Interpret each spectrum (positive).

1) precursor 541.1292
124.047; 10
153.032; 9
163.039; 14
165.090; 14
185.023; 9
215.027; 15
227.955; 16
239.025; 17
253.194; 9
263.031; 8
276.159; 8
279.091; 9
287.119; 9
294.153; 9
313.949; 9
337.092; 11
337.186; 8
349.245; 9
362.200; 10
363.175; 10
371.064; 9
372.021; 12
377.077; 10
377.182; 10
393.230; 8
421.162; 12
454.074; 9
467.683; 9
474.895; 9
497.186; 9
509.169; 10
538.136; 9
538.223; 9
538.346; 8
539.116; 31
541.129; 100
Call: Best ion formula, uncertain: C25H26NaO12+. This scan alone may not settle the call. Observed at 3.1 min.

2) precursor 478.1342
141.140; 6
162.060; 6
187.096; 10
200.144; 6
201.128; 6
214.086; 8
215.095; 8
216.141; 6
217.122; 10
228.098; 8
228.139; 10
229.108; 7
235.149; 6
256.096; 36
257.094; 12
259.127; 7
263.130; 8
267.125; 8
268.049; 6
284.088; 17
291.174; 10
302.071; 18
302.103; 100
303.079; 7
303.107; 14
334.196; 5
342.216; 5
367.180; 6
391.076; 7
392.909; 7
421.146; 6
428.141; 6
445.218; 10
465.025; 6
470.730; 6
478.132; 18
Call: Best ion formula, uncertain: C22H24NO11+. Observed at 2.9 min.

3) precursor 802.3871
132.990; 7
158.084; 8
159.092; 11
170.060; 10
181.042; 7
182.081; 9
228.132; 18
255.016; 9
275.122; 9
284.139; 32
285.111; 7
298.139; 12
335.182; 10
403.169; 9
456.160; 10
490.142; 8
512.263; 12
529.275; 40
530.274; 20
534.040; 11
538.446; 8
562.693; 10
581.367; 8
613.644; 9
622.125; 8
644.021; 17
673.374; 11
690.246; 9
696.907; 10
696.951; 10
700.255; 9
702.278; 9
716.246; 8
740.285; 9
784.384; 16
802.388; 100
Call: Ion C40H52N9O9+, likely [M+H]+ of C40H51N9O9; structure open. This scan alone may not settle the call. Confidence 0.86. Observed at 3.5 min.
Peaks:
  802.388 precursor
  529.275 C26H37N6O6+
  490.142 C18H20N9O8+
  456.160 C20H22N7O6+
  335.182 C15H23N6O3+
  298.139 C13H20N3O5+
  285.111 C17H17O4+
  284.139 C16H18N3O2+
  275.122 C11H19N2O6+
  228.132 C8H16N6O2+•
  182.081 C9H12NO3+
  170.060 C11H8NO+
  159.092 C10H11N2+
  158.084 C10H10N2+•
Structure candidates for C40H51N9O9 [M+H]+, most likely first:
  CC(C)C(NC(=O)C(CCC(N)=O)NC(=O)C(Cc1c[nH]c2ccccc12)NC(=O)C1CCCN1C(=O)C(Cc1c[nH]c2ccccc12)NC(=O)C(N)CO)C(=O)O (in silico) (14%)
  not listed (86%)

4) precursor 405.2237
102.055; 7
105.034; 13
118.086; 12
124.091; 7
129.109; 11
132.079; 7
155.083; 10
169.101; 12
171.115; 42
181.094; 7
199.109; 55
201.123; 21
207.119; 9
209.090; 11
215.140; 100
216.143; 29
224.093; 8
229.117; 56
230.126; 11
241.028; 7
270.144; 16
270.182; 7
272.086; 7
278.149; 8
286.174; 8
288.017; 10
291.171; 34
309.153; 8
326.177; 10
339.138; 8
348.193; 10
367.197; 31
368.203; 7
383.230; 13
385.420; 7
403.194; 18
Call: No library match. Formula: undetermined. Low-mass fragments fit 169.101 C13H13+, 118.086 C5H12NO2+, 102.055 C4H8NO2+. Observed at 2.5 min.

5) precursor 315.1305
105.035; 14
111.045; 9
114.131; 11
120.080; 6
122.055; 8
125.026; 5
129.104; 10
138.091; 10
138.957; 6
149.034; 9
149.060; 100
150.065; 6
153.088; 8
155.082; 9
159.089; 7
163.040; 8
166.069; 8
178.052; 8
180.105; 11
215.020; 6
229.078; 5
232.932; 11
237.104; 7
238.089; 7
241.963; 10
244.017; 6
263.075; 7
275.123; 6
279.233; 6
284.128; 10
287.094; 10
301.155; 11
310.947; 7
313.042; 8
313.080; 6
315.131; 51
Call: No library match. Formula: undetermined. Low-mass fragments fit 138.091 C8H12NO+, 120.080 C8H10N+. Observed at 2.9 min.

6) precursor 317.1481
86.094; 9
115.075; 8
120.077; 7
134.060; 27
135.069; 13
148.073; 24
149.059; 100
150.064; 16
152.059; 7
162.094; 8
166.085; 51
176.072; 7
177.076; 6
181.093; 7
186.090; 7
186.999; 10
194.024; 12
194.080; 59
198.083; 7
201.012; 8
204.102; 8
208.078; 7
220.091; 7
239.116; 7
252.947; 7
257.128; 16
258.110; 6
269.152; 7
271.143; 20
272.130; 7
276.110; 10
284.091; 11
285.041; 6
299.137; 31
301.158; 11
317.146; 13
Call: Ion formula C17H21N2O4+; adduct and structure open. This scan alone may not settle the call. Confidence 0.95. Observed at 3.2 min.
Peaks:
  317.146 precursor
  276.110 C14H16N2O4+•
  271.143 C16H19N2O2+ (loss of CH2O2)
  257.128 C15H17N2O2+ (loss of C2H4O2)
  194.080 C10H12NO3+
  186.090 C12H12NO+
  166.085 C9H12NO2+
  149.059 C9H9O2+
  134.060 C8H8NO+
  115.075 C6H11O2+

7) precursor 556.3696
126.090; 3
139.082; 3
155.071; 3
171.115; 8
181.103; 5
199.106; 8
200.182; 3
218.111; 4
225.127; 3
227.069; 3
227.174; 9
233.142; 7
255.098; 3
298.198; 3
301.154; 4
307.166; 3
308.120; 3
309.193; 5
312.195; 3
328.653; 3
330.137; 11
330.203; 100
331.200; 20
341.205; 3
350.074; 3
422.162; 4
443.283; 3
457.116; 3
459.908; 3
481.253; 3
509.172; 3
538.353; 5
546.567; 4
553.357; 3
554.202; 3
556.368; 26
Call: Best ion formula, uncertain: C27H50N5O7+. This scan alone may not settle the call. Confidence 0.79. Observed at 3.0 min.
Peaks:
  556.368 precursor
  227.174 C12H23N2O2+

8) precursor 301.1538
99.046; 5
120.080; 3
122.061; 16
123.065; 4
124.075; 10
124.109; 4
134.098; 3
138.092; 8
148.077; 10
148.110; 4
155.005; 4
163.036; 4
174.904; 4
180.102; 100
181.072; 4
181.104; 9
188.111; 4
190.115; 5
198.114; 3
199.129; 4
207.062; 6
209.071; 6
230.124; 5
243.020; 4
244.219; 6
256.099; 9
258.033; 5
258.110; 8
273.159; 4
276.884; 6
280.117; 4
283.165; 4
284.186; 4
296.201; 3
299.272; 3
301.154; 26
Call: Ion C17H21N2O3+, likely [M+H]+ of C17H20N2O3; structure open. This scan alone may not settle the call. Confidence 0.77. Observed at 3.2 min.
Peaks:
  301.154 precursor
  273.159 C16H21N2O2+ (loss of CO)
  180.102 C10H14NO2+
  124.075 C7H10NO+

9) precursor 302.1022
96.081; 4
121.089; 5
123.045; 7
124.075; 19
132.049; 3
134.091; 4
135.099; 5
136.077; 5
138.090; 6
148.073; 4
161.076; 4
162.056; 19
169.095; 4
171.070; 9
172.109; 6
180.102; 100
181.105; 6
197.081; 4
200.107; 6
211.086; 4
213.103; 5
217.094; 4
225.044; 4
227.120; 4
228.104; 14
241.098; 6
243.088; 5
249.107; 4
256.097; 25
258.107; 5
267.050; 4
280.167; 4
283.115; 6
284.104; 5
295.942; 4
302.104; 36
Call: Best ion formula, uncertain: C16H16NO5+. This scan alone may not settle the call. Observed at 3.3 min.

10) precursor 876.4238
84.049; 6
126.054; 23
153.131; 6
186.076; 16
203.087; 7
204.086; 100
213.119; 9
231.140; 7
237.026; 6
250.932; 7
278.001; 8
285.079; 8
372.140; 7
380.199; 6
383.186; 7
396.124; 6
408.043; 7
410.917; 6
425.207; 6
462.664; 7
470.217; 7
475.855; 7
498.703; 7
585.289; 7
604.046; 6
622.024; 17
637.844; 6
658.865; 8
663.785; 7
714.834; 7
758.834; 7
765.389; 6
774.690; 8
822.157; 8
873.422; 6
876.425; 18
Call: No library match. Formula: undetermined. Low-mass fragments fit 126.054 C6H8NO2+. Observed at 2.3 min.

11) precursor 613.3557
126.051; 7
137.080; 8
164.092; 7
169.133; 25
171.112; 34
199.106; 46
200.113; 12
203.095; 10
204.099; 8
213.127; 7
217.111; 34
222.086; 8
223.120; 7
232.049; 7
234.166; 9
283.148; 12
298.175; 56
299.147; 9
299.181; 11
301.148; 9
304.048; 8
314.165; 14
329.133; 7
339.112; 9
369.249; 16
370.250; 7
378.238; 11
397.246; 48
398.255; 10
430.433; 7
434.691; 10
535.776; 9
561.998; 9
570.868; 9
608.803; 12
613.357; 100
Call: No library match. Formula: undetermined. Low-mass fragments fit 171.112 C8H15N2O2+, 169.133 C9H17N2O+, 164.092 C6H14NO4+. Observed at 2.3 min.

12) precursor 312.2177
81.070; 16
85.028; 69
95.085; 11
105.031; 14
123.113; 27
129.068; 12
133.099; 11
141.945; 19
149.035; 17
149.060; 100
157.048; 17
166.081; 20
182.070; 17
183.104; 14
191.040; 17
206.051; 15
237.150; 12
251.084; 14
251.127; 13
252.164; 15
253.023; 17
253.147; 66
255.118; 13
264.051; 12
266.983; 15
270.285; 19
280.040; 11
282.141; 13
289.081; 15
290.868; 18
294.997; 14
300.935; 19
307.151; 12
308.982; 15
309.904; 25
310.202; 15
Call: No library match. Formula: undetermined. Low-mass fragments fit 95.085 C7H11+, 85.028 C4H5O2+, 81.070 C6H9+. Observed at 3.4 min.

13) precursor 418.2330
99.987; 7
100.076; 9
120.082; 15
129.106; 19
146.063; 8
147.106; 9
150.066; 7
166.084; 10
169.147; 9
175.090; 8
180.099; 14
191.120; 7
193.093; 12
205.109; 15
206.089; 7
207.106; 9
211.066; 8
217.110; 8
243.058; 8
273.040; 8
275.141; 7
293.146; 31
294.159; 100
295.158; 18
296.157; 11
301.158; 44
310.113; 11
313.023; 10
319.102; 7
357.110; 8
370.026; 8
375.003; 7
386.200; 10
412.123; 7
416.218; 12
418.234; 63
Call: Best ion formula, uncertain: C23H28N7O+. This scan alone may not settle the call. Confidence 0.73. Observed at 3.0 min.
Peaks:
  418.234 precursor
  294.159 C18H20N3O+
  150.066 C7H8N3O+
  100.076 C5H10NO+
Structure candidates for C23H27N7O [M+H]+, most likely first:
  O=C1NCC2(CCCC2)n2c1cc1cnc(Nc3ccc(N4CCCCC4)cn3)nc12 (13%)
  [C-]#[N+]c1c(C2CCNCC2)cc(Nc2cc(C)[nH]n2)nc1NCCOc1ccccc1 (5%)
  not listed (82%)

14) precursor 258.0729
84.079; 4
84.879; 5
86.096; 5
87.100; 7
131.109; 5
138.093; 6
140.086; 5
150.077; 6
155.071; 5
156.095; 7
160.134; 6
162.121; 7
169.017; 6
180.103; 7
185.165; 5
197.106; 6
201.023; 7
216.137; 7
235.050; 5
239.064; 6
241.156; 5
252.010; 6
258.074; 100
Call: Best ion formula, uncertain: C12H13NNaO4+. This ion alone may not settle the call. Observed at 2.9 min.

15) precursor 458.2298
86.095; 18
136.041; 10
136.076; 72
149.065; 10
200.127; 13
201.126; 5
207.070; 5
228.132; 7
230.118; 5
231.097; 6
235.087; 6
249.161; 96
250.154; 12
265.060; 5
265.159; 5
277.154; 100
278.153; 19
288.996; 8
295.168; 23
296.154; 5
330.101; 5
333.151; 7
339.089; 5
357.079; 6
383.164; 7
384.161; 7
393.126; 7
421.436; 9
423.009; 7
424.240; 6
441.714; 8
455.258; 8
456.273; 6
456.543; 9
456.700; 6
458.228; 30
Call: Ion C24H32N3O6+, likely [M+H]+ of C24H31N3O6; structure open. This scan alone may not settle the call. Confidence 0.82. Observed at 2.8 min.
Peaks:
  458.228 precursor
  295.168 C20H23O2+
  278.153 C19H20NO+
  277.154 C15H21N2O3+
  265.159 C19H21O+
  250.154 C13H20N3O2+
  235.087 C15H11N2O+
  231.097 C9H15N2O5+
  230.118 C14H16NO2+
  201.126 C14H17O+
  200.127 C10H18NO3+
  136.076 C8H10NO+
Structure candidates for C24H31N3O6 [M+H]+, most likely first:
  Tyr-Ile-Tyr, CCC(C)C(NC(=O)C(N)Cc1ccc(O)cc1)C(=O)NC(Cc1ccc(O)cc1)C(=O)O (14%)
  Tyr-Leu-Tyr, CC(C)CC(NC(=O)C(N)Cc1ccc(O)cc1)C(=O)NC(Cc1ccc(O)cc1)C(=O)O (14%)
  Leu-Tyr-Tyr, CC(C)CC(N)C(=O)NC(Cc1ccc(O)cc1)C(=O)NC(Cc1ccc(O)cc1)C(=O)O (8%)
  Tyr-Tyr-Leu, CC(C)CC(NC(=O)C(Cc1ccc(O)cc1)NC(=O)C(N)Cc1ccc(O)cc1)C(=O)O (4%)
  not listed (60%)

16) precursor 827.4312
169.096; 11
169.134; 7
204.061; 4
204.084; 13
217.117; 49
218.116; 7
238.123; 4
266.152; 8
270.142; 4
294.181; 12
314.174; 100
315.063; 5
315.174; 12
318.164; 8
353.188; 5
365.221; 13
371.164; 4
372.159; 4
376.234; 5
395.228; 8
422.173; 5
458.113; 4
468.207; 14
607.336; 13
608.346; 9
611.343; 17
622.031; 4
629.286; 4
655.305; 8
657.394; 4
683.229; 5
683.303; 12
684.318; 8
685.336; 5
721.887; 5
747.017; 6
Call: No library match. Formula: undetermined. Low-mass fragments fit 169.134 C9H17N2O+, 169.096 C8H13N2O2+. Observed at 2.7 min.

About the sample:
Source: Homo sapiens
Instrument: impact
Run details: method: C18 reverse phase, ESI positive, Maxis Impact HD; clinical group: healthy; time: day 18; extract: ethanol-water (9:1); material: feces
Study: Malawi Legume Study
